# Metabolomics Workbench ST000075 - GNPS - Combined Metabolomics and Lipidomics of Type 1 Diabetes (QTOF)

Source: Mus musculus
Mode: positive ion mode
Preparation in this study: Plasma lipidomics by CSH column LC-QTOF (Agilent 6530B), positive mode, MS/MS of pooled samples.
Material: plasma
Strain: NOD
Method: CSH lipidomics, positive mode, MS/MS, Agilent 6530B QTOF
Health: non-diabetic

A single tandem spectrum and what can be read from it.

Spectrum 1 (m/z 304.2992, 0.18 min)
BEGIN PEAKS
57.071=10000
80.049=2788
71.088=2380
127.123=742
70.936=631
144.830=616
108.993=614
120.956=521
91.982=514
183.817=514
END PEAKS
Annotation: Composition C21H38N+; not identified further.
